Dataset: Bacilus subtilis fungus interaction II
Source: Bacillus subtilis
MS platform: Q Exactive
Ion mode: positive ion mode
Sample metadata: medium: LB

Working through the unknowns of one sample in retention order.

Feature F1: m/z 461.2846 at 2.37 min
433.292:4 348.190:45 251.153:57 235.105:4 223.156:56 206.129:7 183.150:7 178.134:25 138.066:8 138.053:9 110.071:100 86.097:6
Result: By mass alone: 138.066 C6H8N3O+, 110.071 C5H8N3+, 86.097 C5H12N+. Commonly read as 110.071 (histidine immonium), though other structures fit.

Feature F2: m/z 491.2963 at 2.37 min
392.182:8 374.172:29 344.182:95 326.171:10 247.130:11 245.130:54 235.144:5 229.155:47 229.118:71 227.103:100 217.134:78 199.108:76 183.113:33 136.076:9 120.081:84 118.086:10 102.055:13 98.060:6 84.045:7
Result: By mass alone: 136.076 C8H10NO+, 120.081 C8H10N+, 118.086 C5H12NO2+, 102.055 C4H8NO2+, 98.060 C5H8NO+, 84.045 C4H6NO+. Commonly read as 120.081 (phenylalanine immonium), though other structures fit.

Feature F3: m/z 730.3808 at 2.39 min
560.271:29[C27H38N5O8+] 489.235:18[C24H33N4O7+] 486.270:6[C24H40NO9+] 316.150:84[C13H22N3O6+] 296.160:5 273.160:4[C16H21N2O2+] 268.166:8[C13H22N3O3+] 245.166:4 245.112:100[C8H15N5O4+•] 229.155:5[C11H21N2O3+] 227.103:44[C10H15N2O4+] 219.098:6 217.134:55[C13H17N2O+] 201.087:17[C8H13N2O4+] 199.108:30[C9H15N2O3+] 171.113:14[C8H15N2O2+] 169.098:12[C8H13N2O2+] 143.118:9[C7H15N2O+] 141.102:7[C7H13N2O+] 120.081:13[C8H10N+] 115.087:6[C5H11N2O+] 86.097:5[C5H12N+]
Result: Ion C35H52N7O10+, likely [M+H]+ of C35H51N7O10; structure open. (p = 0.75)

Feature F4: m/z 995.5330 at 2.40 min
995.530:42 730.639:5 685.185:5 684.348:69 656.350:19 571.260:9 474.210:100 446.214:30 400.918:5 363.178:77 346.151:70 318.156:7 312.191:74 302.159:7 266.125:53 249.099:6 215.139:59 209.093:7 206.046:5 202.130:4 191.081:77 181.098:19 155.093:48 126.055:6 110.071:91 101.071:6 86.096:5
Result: By mass alone: 155.093 C6H11N4O+, 126.055 C6H8NO2+, 110.071 C5H8N3+, 101.071 C4H9N2O+. Commonly read as 110.071 (histidine immonium), though other structures fit.

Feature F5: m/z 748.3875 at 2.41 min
617.297:5 457.267:10[C21H37N4O7+] 439.255:6 421.173:20[C19H25N4O7+] 404.147:4[C20H18N7O3+] 328.223:67[C16H30N3O4+] 292.129:37[C14H18N3O4+] 280.165:9[C14H22N3O3+] 275.103:15[C14H15N2O4+] 258.106:7 258.081:6 244.165:7[C11H22N3O3+] 231.171:25[C11H23N2O3+] 217.134:6[C13H17N2O+] 209.092:9[C10H13N2O3+] 199.107:4[C9H15N2O3+] 197.129:66[C10H17N2O2+] 181.097:44[C9H13N2O2+] 181.062:5 169.134:79[C9H17N2O+] 147.044:7[C9H7O2+] 136.076:100[C8H10NO+] 86.097:8[C5H12N+] 84.081:4[C5H10N+] 84.044:5[C4H6NO+]
Result: [M+H]+ of C35H53N7O11; a weak lead is CC(C)CC(NC(=O)C(NC(=O)C1CCCN1C(=O)C(CCC(=O)O)NC(=O)C(CCC(N)=O)NC(=O)C(N)Cc1ccc(O)cc1)C(C)C)C(=O)O or something close to it. Likely class: Carboxylic acids and derivatives. (p = 0.52).
Structure candidates for C35H53N7O11 [M+H]+, most likely first: CC(C)CC(NC(=O)C(NC(=O)C1CCCN1C(=O)C(CCC(=O)O)NC(=O)C(CCC(N)=O)NC(=O)C(N)Cc1ccc(O)cc1)C(C)C)C(=O)O, p=0.37 | not listed, p=0.63

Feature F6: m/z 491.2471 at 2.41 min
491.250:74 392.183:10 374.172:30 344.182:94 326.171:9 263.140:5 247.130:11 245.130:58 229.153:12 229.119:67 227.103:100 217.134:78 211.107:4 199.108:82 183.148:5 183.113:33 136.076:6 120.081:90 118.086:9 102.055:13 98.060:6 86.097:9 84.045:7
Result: By mass alone: 136.076 C8H10NO+, 120.081 C8H10N+, 118.086 C5H12NO2+, 102.055 C4H8NO2+, 98.060 C5H8NO+, 86.097 C5H12N+, 84.045 C4H6NO+. Commonly read as 120.081 (phenylalanine immonium), though other structures fit.

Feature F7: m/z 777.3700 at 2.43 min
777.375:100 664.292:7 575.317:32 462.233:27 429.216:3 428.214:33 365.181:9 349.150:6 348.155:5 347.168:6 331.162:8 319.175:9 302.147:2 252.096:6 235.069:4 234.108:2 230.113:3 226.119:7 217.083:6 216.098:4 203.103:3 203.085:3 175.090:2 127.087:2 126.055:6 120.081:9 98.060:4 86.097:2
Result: By mass alone: 127.087 C6H11N2O+, 126.055 C6H8NO2+, 120.081 C8H10N+, 98.060 C5H8NO+, 86.097 C5H12N+. Commonly read as 120.081 (phenylalanine immonium), though other structures fit.

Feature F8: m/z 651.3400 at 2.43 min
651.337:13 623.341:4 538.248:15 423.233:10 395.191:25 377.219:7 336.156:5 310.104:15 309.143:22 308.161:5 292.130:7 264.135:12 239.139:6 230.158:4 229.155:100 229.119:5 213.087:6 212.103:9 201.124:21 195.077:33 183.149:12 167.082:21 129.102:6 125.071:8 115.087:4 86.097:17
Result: By mass alone: 167.082 C8H11N2O2+, 129.102 C6H13N2O+, 125.071 C6H9N2O+, 86.097 C5H12N+. Commonly read as 86.097 (leucine or isoleucine immonium), though other structures fit.

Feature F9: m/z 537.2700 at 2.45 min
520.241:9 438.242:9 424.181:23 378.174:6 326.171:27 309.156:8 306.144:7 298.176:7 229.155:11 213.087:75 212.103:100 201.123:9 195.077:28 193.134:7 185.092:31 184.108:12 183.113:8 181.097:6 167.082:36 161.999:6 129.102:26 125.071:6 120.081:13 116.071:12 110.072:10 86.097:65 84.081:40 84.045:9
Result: By mass alone: 167.082 C8H11N2O2+, 129.102 C6H13N2O+, 125.071 C6H9N2O+, 120.081 C8H10N+, 116.071 C5H10NO2+, 110.072 C5H8N3+, 86.097 C5H12N+, 84.081 C5H10N+, 84.045 C4H6NO+. Commonly read as 86.097 (leucine or isoleucine immonium), 84.081 (lysine or pipecolate immonium), though other structures fit. Candidate ion formulas, none certain: C29H37N4O6+ (score 0.10, explains 92%).

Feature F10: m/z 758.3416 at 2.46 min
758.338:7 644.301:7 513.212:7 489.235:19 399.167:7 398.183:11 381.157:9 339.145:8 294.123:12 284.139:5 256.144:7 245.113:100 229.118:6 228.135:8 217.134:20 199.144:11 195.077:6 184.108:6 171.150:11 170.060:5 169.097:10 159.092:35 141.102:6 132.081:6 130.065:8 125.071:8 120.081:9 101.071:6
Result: By mass alone: 171.150 C9H19N2O+, 169.097 C8H13N2O2+, 159.092 C10H11N2+, 141.102 C7H13N2O+, 132.081 C9H10N+, 130.065 C9H8N+, 125.071 C6H9N2O+, 120.081 C8H10N+, 101.071 C4H9N2O+. Commonly read as 159.092 (tryptophan immonium), though other structures fit. Candidate ion formulas, none certain: C41H52N5O5S2+ (score 0.15, explains 100%).

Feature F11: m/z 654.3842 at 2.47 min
427.256:100[C20H35N4O6+] 330.202:12[C15H28N3O5+] 326.207:48[C16H28N3O4+] 325.187:4[C15H25N4O4+] 312.191:5 308.196:11[C14H24N6O2+•] 229.155:29[C11H21N2O3+] 228.134:5[C10H18N3O3+] 216.099:8 211.144:19[C11H19N2O2+] 200.139:15[C9H18N3O2+] 195.113:7[C10H15N2O2+] 183.149:23[C10H19N2O+] 126.055:10[C6H8NO2+] 98.060:8[C5H8NO+] 86.097:22[C5H12N+]
Result: [M+H]+ of C30H51N7O9; a weak lead is CCC(C)C(NC(=O)C(N)CC(N)=O)C(=O)N1CCCC1C(=O)N1CCCC1C(=O)NC(CC(C)C)C(=O)NC(C(=O)O)C(C)O or something close to it. Likely class: Polypeptides. (p = 0.52).
Structure candidates for C30H51N7O9 [M+H]+, most likely first: CCC(C)C(NC(=O)C(N)CC(N)=O)C(=O)N1CCCC1C(=O)N1CCCC1C(=O)NC(CC(C)C)C(=O)NC(C(=O)O)C(C)O, p=0.17 | CC(C)CC(NC(=O)C1CCCN1C(=O)C1CCCN1C(=O)C(CC(C)C)NC(=O)C(N)CC(N)=O)C(=O)NC(C(=O)O)C(C)O, p=0.06 | not listed, p=0.77

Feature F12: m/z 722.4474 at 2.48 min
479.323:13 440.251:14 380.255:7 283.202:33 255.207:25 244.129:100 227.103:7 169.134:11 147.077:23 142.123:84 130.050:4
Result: By mass alone: 169.134 C9H17N2O+, 147.077 C5H11N2O3+, 142.123 C8H16NO+.

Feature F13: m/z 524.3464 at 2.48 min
409.281:12[C21H37N4O4+] 381.286:9[C20H37N4O3+] 312.191:25[C15H26N3O4+] 310.212:25[C16H28N3O3+] 296.197:8[C15H26N3O3+] 229.155:9[C11H21N2O3+] 217.082:5[C8H13N2O5+] 215.140:16[C10H19N2O3+] 213.160:21[C11H21N2O2+] 213.124:14[C10H17N2O3+] 211.144:15[C11H19N2O2+] 197.129:100[C10H17N2O2+] 185.165:20[C10H21N2O+] 183.149:10[C10H19N2O+] 169.134:82[C9H17N2O+] 136.076:10[C8H10NO+] 129.103:5[C6H13N2O+] 120.081:5[C8H10N+] 116.071:54[C5H10NO2+] 110.072:12[C5H8N3+] 86.097:28[C5H12N+] 84.081:5[C5H10N+]
Result: [M+H]+ of C26H45N5O6; a weak lead is CC(C)CC(NC(=O)C(N)C(C)C)C(=O)N1CCCC1C(=O)NC(C(=O)N1CCCC1C(=O)O)C(C)C or something close to it. Likely class: Polypeptides. (p = 0.57).
Structure candidates for C26H45N5O6 [M+H]+, most likely first: CC(C)CC(NC(=O)C(N)C(C)C)C(=O)N1CCCC1C(=O)NC(C(=O)N1CCCC1C(=O)O)C(C)C, p=0.57 | CCC(C)C(NC(=O)C(N)C(C)C)C(=O)N1CCCC1C(=O)NC(C(=O)N1CCCC1C(=O)O)C(C)C (in silico), p=0.03 | not listed, p=0.40

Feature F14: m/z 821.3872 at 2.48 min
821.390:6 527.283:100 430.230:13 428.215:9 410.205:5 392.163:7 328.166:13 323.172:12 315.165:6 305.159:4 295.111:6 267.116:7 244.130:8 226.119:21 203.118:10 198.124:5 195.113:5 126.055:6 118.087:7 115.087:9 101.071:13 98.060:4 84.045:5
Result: By mass alone: 126.055 C6H8NO2+, 118.087 C5H12NO2+, 115.087 C5H11N2O+, 101.071 C4H9N2O+, 84.045 C4H6NO+.

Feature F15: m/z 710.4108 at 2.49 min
710.415:26[C33H56N7O10+ precursor] 496.277:12[C23H38N5O7+] 478.266:26 439.256:12[C21H35N4O6+] 421.246:16[C21H33N4O5+] 393.251:23[C20H33N4O4+] 385.245:15[C18H33N4O5+] 308.160:13[C15H22N3O4+] 280.166:32[C14H22N3O3+] 272.160:37[C12H22N3O4+] 227.103:12 215.139:100[C10H19N2O3+] 209.092:22[C10H13N2O3+] 199.108:16[C9H15N2O3+] 197.128:21[C10H17N2O2+] 191.081:4[C10H11N2O2+] 185.165:5[C10H21N2O+] 181.096:21[C9H13N2O2+] 169.134:32[C9H17N2O+] 155.082:31[C7H11N2O2+] 127.086:24[C6H11N2O+] 86.097:67[C5H12N+]
Result: [M+H]+ of C33H55N7O10; a weak lead is CC(C)CC(NC(=O)C(NC(=O)C1CCCN1C(=O)C(N)CCC(=O)O)C(C)C)C(=O)NCC(=O)N1CCCC1C(=O)NC(C(=O)O)C(C)C or something close to it. (p = 0.60).
Structure candidates for C33H55N7O10 [M+H]+, most likely first: CC(C)CC(NC(=O)C(NC(=O)C1CCCN1C(=O)C(N)CCC(=O)O)C(C)C)C(=O)NCC(=O)N1CCCC1C(=O)NC(C(=O)O)C(C)C, p=0.60 | not listed, p=0.40

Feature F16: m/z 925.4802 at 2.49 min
925.473:27[C44H65N10O12+ precursor] 733.572:8 681.357:52[C30H49N8O10+] 609.342:7 487.290:10 365.220:23 337.823:6 337.224:57[C17H29N4O3+] 319.715:6 317.146:36[C12H21N4O6+] 252.134:24[C12H18N3O3+] 245.130:7 240.172:8[C12H22N3O2+] 217.134:24[C13H17N2O+] 212.103:12[C9H14N3O3+] 183.149:100[C10H19N2O+] 155.082:73[C7H11N2O2+] 133.892:5 86.984:6 86.097:12[C5H12N+] 79.970:5 79.103:6
Result: Best ion formula, uncertain: C44H65N10O12+. (p = 0.69)

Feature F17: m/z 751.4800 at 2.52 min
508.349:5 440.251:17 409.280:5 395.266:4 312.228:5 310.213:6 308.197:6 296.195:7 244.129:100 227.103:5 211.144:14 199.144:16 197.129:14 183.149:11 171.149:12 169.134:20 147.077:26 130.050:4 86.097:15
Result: By mass alone: 171.149 C9H19N2O+, 169.134 C9H17N2O+, 147.077 C5H11N2O3+, 86.097 C5H12N+. Commonly read as 86.097 (leucine or isoleucine immonium), though other structures fit.

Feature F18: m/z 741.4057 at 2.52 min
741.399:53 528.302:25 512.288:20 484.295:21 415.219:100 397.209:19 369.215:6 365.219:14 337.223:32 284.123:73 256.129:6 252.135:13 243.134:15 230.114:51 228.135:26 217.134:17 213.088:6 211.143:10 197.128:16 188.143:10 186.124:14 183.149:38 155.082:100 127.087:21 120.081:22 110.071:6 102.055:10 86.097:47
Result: By mass alone: 155.082 C7H11N2O2+, 127.087 C6H11N2O+, 120.081 C8H10N+, 110.071 C5H8N3+, 102.055 C4H8NO2+, 86.097 C5H12N+. Commonly read as 120.081 (phenylalanine immonium), 86.097 (leucine or isoleucine immonium), though other structures fit.

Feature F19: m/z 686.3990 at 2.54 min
686.399:100[C33H52N9O7+ precursor] 669.373:8[C33H49N8O7+ (NH3 lost)] 573.315:9[C27H41N8O6+] 556.288:4[C27H38N7O6+] 459.236:1[C22H31N6O5+] 458.250:1[C22H32N7O4+] 441.224:2 430.257:3[C21H32N7O3+] 413.230:5 294.156:1[C13H20N5O3+] 245.129:1[C14H17N2O2+] 229.155:17[C11H21N2O3+] 217.134:5[C13H17N2O+] 214.130:2[C8H16N5O2+] 197.103:14[C8H13N4O2+] 186.135:2[C7H16N5O+] 183.149:1[C10H19N2O+] 169.109:24[C7H13N4O+] 157.109:6[C6H13N4O+] 155.082:8[C7H11N2O2+] 154.097:4[C7H12N3O+] 152.082:1[C7H10N3O+] 140.082:3[C6H10N3O+] 127.087:4[C6H11N2O+] 120.081:2[C8H10N+] 115.087:1[C5H11N2O+] 112.087:14[C5H10N3+] 98.060:1[C5H8NO+]
Result: [M+H]+ of C33H51N9O7; a weak lead is CCC(C)C(NC(=O)C1CCCN1C(=O)C(Cc1ccccc1)NC(=O)C1CCCN1C(=O)CNC(=O)C(N)CCCNC(=N)N)C(=O)O or something close to it. Likely class: Polypeptides. (p = 0.69).
Structure candidates for C33H51N9O7 [M+H]+, most likely first: CCC(C)C(NC(=O)C1CCCN1C(=O)C(Cc1ccccc1)NC(=O)C1CCCN1C(=O)CNC(=O)C(N)CCCNC(=N)N)C(=O)O, p=0.69 | not listed, p=0.31
